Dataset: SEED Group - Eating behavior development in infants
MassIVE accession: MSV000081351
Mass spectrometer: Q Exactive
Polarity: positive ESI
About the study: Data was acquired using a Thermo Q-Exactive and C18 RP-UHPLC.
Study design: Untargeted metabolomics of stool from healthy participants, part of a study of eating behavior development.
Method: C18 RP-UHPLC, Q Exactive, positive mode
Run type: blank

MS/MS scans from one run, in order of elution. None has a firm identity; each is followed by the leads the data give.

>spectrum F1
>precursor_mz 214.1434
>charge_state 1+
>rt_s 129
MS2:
m=70.065 h=0.06 (C4H8N+)
m=83.049 h=0.07 (C5H7O+)
m=84.960 h=0.26
m=86.060 h=0.08 (C4H8NO+)
m=86.096 h=0.11 (C5H12N+)
m=88.076 h=0.11 (C4H10NO+)
m=98.060 h=0.07 (C5H8NO+)
m=100.075 h=0.05 (C5H10NO+)
m=102.970 h=0.06
m=111.044 h=0.08 (C6H7O2+)
m=112.076 h=0.06 (C6H10NO+)
m=125.005 h=0.07
m=126.055 h=0.18 (C6H8NO2+ (C5H12O lost))
m=126.091 h=0.05 (C7H12NO+ (C4H8O2 lost))
m=140.107 h=0.10 (C8H14NO+ (C3H6O2 lost))
m=154.086 h=0.06 (C8H12NO2+ (C3H8O lost))
m=158.927 h=0.13
m=168.065 h=0.09
m=168.102 h=0.06 (C9H14NO2+ (C2H6O lost))
m=168.138 h=0.08 (C10H18NO+ (CH2O2 lost))
m=176.938 h=0.23
m=193.945 h=0.07
m=194.949 h=0.06
m=195.113 h=0.05
m=196.097 h=0.09
m=196.133 h=0.18 (C11H18NO2+ (H2O lost))
m=204.934 h=0.12
m=214.144 h=1.00 (C11H20NO3+ precursor)
END
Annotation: Composition C11H20NO3+; not identified further.

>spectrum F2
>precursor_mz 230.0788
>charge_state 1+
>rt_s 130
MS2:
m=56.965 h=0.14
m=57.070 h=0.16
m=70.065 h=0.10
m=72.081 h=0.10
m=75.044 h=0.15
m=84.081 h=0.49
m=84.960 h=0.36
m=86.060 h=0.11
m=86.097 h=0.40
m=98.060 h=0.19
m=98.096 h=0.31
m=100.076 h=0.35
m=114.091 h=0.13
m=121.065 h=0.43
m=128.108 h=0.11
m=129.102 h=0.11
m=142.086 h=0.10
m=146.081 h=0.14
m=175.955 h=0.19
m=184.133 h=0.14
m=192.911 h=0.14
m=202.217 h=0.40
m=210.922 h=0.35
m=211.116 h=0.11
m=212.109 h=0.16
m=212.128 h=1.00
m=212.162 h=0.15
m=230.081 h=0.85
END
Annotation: Tentative composition C11H13NNaO3+. This spectrum alone may not be enough to confirm it.

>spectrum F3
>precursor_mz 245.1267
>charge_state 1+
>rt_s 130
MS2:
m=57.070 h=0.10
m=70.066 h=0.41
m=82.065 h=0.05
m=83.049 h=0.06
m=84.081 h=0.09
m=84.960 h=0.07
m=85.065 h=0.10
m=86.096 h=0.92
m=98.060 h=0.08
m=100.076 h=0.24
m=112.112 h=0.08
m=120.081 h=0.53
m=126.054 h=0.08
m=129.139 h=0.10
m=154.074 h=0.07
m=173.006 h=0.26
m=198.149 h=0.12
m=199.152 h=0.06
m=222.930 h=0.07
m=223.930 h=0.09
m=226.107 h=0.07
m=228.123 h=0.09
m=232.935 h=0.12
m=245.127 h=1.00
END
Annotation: By mass alone: 120.081 C8H10N+, 112.112 C7H14N+, 100.076 C5H10NO+, 98.060 C5H8NO+, 86.096 C5H12N+, 85.065 C5H9O+, 84.081 C5H10N+, 83.049 C5H7O+, 82.065 C5H8N+, 70.066 C4H8N+, 57.070 C4H9+.

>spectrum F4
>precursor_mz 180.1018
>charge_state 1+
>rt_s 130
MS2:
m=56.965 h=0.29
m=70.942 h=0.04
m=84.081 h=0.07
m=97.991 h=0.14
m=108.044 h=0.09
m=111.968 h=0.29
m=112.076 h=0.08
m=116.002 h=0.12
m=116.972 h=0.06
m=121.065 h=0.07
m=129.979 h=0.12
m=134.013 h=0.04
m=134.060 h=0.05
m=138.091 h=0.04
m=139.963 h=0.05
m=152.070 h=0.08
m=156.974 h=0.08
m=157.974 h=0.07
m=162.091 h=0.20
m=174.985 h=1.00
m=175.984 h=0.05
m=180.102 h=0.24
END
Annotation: Likely formula C10H13NO2 ([M+H]+, ion C10H14NO2+). Some main peaks are unassigned, so the spectrum may be mixed.

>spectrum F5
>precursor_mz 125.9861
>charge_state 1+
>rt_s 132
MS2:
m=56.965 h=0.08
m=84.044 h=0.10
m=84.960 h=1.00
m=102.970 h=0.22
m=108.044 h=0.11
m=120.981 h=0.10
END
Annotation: Likely calcium adduct ion: CaC3H4NO2+.

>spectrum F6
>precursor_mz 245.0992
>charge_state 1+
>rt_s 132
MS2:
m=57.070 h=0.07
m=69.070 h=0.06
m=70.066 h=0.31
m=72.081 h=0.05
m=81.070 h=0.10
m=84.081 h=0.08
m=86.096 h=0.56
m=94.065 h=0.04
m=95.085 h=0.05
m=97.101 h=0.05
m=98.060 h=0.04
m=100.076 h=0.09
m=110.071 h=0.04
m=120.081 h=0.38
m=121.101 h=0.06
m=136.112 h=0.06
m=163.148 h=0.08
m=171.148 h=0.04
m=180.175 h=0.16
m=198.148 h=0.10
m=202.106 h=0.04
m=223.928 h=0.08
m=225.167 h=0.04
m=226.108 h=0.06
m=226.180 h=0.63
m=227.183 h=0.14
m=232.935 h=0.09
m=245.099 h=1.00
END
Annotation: By mass alone: 121.101 C9H13+, 120.081 C8H10N+, 110.071 C5H8N3+, 100.076 C5H10NO+, 98.060 C5H8NO+, 95.085 C7H11+, 94.065 C6H8N+, 86.096 C5H12N+, 84.081 C5H10N+, 81.070 C6H9+, 72.081 C4H10N+, 69.070 C5H9+, 57.070 C4H9+.

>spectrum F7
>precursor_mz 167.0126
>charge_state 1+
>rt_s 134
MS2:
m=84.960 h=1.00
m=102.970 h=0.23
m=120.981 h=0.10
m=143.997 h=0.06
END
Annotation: Reads as inorganic or metal-containing ion.

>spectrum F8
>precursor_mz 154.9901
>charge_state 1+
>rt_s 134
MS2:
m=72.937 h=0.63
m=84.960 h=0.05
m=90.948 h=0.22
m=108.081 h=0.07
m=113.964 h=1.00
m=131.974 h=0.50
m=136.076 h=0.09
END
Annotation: Reads as inorganic or metal-containing ion.

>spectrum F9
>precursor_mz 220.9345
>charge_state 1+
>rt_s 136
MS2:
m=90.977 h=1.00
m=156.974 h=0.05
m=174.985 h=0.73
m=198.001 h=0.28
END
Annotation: Reads as inorganic or metal-containing ion.

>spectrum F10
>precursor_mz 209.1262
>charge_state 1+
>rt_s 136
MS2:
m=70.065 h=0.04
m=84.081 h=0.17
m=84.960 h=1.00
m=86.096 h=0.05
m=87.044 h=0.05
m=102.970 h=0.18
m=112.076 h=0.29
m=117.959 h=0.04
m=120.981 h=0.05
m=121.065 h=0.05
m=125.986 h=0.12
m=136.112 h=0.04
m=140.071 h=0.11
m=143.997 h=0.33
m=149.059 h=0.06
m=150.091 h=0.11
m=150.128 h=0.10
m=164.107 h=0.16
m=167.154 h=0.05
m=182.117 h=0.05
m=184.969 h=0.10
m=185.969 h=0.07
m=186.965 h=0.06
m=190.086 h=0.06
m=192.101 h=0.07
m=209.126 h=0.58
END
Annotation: Composition C9H18N2NaO2+; not identified further. This ion alone may not settle the call. Some main peaks are unassigned, so the spectrum may be mixed.

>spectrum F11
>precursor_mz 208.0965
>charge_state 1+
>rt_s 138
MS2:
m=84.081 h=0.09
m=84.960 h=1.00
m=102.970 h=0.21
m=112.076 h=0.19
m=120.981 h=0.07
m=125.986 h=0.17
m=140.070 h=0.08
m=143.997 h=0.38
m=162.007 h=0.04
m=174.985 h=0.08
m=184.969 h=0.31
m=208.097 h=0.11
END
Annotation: Composition C11H14NO3+; not identified further. A better scan would help confirm this. Some main peaks are unassigned, so the spectrum may be mixed.

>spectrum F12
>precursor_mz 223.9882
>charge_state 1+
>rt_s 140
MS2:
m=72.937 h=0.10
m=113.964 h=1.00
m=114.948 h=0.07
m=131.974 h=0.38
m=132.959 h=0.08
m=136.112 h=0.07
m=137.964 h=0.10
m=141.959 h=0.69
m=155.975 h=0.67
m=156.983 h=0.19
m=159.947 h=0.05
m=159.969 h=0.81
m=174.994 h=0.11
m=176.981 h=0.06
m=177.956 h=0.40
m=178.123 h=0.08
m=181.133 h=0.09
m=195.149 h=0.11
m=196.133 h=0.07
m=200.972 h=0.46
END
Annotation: Reads as inorganic or metal-containing ion.

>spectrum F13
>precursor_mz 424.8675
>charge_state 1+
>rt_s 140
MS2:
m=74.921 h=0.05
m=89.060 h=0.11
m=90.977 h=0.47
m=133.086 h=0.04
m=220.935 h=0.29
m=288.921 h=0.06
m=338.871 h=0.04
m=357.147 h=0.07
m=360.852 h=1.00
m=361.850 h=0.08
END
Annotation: Reads as inorganic or metal-containing ion.

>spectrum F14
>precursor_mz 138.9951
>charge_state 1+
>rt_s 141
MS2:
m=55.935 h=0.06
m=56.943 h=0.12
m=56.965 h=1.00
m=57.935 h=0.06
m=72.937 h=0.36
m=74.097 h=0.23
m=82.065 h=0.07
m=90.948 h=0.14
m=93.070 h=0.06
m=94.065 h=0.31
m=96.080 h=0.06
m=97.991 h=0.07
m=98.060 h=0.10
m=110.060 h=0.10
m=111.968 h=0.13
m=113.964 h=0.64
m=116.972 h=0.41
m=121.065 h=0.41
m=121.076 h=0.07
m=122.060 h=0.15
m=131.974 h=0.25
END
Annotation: Reads as inorganic or metal-containing ion.

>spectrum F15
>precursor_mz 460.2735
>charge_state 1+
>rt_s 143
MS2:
m=73.029 h=0.61 (C3H5O2+)
m=73.065 h=0.04 (C4H9O+)
m=87.044 h=0.06 (C4H7O2+)
m=89.060 h=0.93 (C4H9O2+)
m=90.063 h=0.05
m=107.086 h=0.06 (C8H11+)
m=119.085 h=1.00 (C9H11+)
m=133.086 h=0.54 (C6H13O3+)
m=135.080 h=0.21 (C9H11O+)
m=177.112 h=0.19 (C8H17O4+)
END
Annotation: Likely formula C19H38O11 ([M+NH4]+, ion C19H42NO11+). A better scan would help confirm this.
Ranked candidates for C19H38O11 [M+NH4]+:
O=COCCOCCOCCOCCOCCOCCOCCOCCOCCO (in silico), p=0.17
something else, p=0.83

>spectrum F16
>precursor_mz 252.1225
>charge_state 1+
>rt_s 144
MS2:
m=87.044 h=0.04 (C4H7O2+)
m=103.039 h=0.05 (C4H7O3+)
m=196.060 h=0.81 (C9H10NO4+ (C4H8 lost))
m=209.165 h=0.07
m=210.076 h=0.06 (C10H12NO4+ (C3H6 lost))
m=223.180 h=0.06
m=224.092 h=0.99 (C11H14NO4+ (C2H4 lost))
m=252.122 h=1.00 (C13H18NO4+ precursor)
END
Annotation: [M+H]+ of C13H17NO4; best candidate, uncertain: CCOC(=O)c1cc(C(=O)OCC)c(C)nc1C. Likely class: Pyridines and derivatives.
Ranked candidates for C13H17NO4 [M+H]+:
CCOC(=O)c1cc(C(=O)OCC)c(C)nc1C, p=0.54
something else, p=0.46

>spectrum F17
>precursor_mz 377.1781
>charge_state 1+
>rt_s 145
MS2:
m=95.086 h=0.05 (C7H11+)
m=227.200 h=1.00
m=377.178 h=0.85 (C15H30NaO9+ precursor)
END
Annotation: Likely formula C15H30O9 ([M+Na]+, ion C15H30NaO9+). A better scan would help confirm this.
Ranked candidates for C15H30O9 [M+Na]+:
O=C(O)CCOCCOCCOCCOCCOCCOCCO, p=0.11
something else, p=0.89

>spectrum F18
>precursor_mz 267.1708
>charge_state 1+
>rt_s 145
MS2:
m=57.070 h=0.04 (C4H9+)
m=73.029 h=0.22
m=80.071 h=0.04
m=84.081 h=0.04
m=89.060 h=0.24
m=90.977 h=0.46
m=95.085 h=0.06 (C7H11+)
m=98.984 h=1.00 (H4O4P+)
m=109.101 h=0.07 (C8H13+)
m=124.086 h=0.06
m=133.086 h=0.06
m=158.964 h=0.05
END
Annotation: Tentatively Tributyl phosphate, CCCCOP(=O)(OCCCC)OCCCC or a related isomer (C12H27O4P, [M+H]+). Likely class: Organic phosphoric acids and derivatives.
Ranked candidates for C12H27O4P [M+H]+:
Tributyl phosphate, CCCCOP(=O)(OCCCC)OCCCC, p=0.44
Triisobutyl phosphate, CC(C)COP(=O)(OCC(C)C)OCC(C)C, p=0.07
something else, p=0.49

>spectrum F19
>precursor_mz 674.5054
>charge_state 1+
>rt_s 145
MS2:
m=59.050 h=1.00 (C3H7O+)
m=87.044 h=0.11 (C4H7O2+)
m=89.060 h=0.51 (C4H9O2+)
m=117.091 h=0.35 (C6H13O2+)
m=126.947 h=0.06
m=133.086 h=0.14 (C6H13O3+)
m=175.132 h=0.06 (C9H19O3+)
m=181.851 h=0.06
m=384.013 h=0.07
m=417.150 h=0.07
m=576.973 h=0.07
END
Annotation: Likely PPG (11), CC(O)COC(C)COC(C)COC(C)COC(C)COC(C)COC(C)COC(C)COC(C)COC(C)COC(C)CO (C33H68O12, [M+NH4]+). Likely class: Organooxygen compounds. A better scan would help confirm this.
Ranked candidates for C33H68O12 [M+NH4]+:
PPG (11), CC(O)COC(C)COC(C)COC(C)COC(C)COC(C)COC(C)COC(C)COC(C)COC(C)COC(C)CO, p=0.80
something else, p=0.20
